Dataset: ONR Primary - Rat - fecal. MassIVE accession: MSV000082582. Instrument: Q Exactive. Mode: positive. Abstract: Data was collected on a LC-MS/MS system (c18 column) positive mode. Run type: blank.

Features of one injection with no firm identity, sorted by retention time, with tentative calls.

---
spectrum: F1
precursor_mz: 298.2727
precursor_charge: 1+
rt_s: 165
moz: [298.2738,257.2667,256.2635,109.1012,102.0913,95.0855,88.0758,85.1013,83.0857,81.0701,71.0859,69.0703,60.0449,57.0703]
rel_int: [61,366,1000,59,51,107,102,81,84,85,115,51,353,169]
ann: ["C18H36NO2+ precursor",null,"C16H34NO+ (loss of C2H2O)","C8H13+","C5H12NO+","C7H11+","C4H10NO+","C6H13+","C6H11+","C6H9+","C5H11+","C5H9+","C2H6NO+","C4H9+"]
Assignment: Tentative composition C18H36NO2+.
Candidates for C18H35NO2 [M+H]+, with the chance of each: N-acetylhexadecanamide, CCCCCCCCCCCCCCCC(=O)NC(C)=O, p=17%; other, p=83%

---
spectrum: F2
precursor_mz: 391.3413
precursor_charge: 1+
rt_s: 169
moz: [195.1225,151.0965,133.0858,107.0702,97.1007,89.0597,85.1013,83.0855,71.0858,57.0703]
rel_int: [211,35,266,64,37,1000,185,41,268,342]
ann: ["C8H19O5+",null,null,"C4H11O3+",null,null,"C6H13+","C6H11+","C5H11+","C4H9+"]
Assignment: [M+H]+ of C22H46O5; a weak lead is 2-[2-[2-(2-tetradecoxyethoxy)ethoxy]ethoxy]ethanol, CCCCCCCCCCCCCCOCCOCCOCCOCCO or something close to it. Class: Organooxygen compounds.
Candidates for C22H46O5 [M+H]+, with the chance of each: 2-[2-[2-(2-tetradecoxyethoxy)ethoxy]ethoxy]ethanol, CCCCCCCCCCCCCCOCCOCCOCCOCCO, p=38%; other, p=62%

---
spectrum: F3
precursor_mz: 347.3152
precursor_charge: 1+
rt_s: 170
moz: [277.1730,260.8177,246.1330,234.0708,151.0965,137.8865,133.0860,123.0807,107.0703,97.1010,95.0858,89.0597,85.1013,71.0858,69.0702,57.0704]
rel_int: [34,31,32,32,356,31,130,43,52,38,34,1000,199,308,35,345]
ann: [null,null,null,null,"C6H15O4+",null,null,"C8H11O+","C4H11O3+",null,null,null,"C6H13+","C5H11+",null,"C4H9+"]
Assignment: [M+H]+ of C20H42O4; a weak lead is 2-[2-(2-tetradecoxyethoxy)ethoxy]ethanol, CCCCCCCCCCCCCCOCCOCCOCCO or something close to it. Class: Organooxygen compounds.
Candidates for C20H42O4 [M+H]+, with the chance of each: 2-[2-(2-tetradecoxyethoxy)ethoxy]ethanol, CCCCCCCCCCCCCCOCCOCCOCCO, p=41%; other, p=59%

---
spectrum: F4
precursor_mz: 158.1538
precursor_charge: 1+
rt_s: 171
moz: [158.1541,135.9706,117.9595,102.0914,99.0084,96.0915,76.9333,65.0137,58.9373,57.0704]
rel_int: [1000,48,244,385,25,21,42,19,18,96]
ann: ["C9H20NO+ precursor",null,null,"C5H12NO+ (loss of C4H8)",null,null,null,null,null,"C4H9+"]
Assignment: Ion C9H20NO+, likely [M+H]+ of C9H19NO; structure open.

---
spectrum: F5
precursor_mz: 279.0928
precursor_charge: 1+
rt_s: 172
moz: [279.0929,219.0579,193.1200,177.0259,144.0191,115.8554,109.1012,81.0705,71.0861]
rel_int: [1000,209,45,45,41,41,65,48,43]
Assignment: Ion formula C18H16OP+; adduct and structure open. This scan alone may not settle the call.

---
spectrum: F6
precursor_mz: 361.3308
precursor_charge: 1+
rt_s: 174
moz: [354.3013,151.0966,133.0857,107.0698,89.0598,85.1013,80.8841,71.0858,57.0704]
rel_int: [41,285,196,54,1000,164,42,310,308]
ann: [null,"C6H15O4+",null,"C4H11O3+",null,"C6H13+",null,"C5H11+","C4H9+"]
Assignment: [M+H]+ of C21H44O4; a weak lead is 2-[2-(2-pentadecoxyethoxy)ethoxy]ethanol, CCCCCCCCCCCCCCCOCCOCCOCCO or something close to it. Class: Organooxygen compounds.
Candidates for C21H44O4 [M+H]+, with the chance of each: 2-[2-(2-pentadecoxyethoxy)ethoxy]ethanol, CCCCCCCCCCCCCCCOCCOCCOCCO, p=67%; other, p=33%

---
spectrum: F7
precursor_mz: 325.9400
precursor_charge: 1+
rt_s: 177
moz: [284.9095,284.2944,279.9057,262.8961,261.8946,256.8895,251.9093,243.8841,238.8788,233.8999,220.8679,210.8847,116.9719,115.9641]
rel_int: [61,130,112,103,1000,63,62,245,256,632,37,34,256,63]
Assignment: Likely inorganic or metal-containing ion.

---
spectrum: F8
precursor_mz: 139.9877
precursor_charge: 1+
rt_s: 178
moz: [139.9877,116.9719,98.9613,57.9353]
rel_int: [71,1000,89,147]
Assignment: Likely inorganic or metal-containing ion.

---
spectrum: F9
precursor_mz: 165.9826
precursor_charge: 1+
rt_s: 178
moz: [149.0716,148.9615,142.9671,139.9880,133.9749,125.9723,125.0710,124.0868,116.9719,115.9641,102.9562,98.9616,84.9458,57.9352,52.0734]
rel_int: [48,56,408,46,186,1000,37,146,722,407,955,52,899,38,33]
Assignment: Likely inorganic or metal-containing ion.

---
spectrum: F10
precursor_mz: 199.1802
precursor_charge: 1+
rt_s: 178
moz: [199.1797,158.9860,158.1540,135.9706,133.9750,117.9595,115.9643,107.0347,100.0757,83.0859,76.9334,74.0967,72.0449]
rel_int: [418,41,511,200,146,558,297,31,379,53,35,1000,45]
ann: ["C11H23N2O+ precursor",null,"C9H20NO+ (loss of C2H3N)",null,null,null,null,null,"C5H10NO+ (loss of C6H13N)","C6H11+",null,"C4H12N+","C3H6NO+"]
Assignment: Tentative composition C11H23N2O+. Class: Organic carbonic acids and derivatives.

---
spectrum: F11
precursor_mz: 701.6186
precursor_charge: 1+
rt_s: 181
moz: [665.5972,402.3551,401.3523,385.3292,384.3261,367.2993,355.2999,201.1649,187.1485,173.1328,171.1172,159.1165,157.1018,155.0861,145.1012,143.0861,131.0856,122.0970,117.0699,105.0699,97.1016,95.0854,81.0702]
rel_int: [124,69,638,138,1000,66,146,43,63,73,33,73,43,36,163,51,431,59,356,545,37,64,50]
ann: ["C44H77N2O2+ (loss of 2 H2O)",null,"C26H45N2O+",null,"C26H42NO+","C26H39O+","C25H39O+","C15H21+","C14H19+","C13H17+",null,"C12H15+","C12H13+",null,"C11H13+","C11H11+","C10H11+","C8H12N+","C9H9+","C8H9+",null,"C7H11+","C6H9+"]
Assignment: Tentative composition C44H81N2O4+. Class: Fatty Acyls.
Candidates for C44H80N2O4 [M+H]+, with the chance of each: CCCCCCC(O)CCCCCCCCCCC(=O)NCc1cccc(CNC(=O)CCCCCCCCCCC(O)CCCCCC)c1, p=37%; other, p=63%

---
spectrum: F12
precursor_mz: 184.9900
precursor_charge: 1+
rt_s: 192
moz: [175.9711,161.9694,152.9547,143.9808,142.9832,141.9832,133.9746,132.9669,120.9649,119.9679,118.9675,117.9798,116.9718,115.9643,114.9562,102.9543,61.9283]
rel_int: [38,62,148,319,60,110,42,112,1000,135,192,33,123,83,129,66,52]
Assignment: Likely inorganic or metal-containing ion.

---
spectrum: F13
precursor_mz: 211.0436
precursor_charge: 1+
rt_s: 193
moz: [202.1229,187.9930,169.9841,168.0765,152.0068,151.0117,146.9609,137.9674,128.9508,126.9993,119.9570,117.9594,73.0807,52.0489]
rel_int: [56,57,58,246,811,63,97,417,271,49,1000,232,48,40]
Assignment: Likely inorganic or metal-containing ion. This scan alone may not settle the call.

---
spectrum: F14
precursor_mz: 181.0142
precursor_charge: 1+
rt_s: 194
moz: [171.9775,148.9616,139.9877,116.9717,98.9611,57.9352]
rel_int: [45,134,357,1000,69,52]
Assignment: Likely inorganic or metal-containing ion.

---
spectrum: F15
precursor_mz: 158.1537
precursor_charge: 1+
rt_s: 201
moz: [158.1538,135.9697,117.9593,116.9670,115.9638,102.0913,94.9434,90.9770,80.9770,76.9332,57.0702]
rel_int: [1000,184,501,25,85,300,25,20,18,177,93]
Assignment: Ion C9H20NO+, likely [M+H]+ of C9H19NO; structure open.

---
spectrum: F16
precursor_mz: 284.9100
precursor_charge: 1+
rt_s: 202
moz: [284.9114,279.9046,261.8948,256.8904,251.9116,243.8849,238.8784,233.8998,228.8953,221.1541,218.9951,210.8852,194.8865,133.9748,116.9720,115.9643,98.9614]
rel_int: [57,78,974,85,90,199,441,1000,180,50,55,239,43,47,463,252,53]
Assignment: Likely inorganic or metal-containing ion.
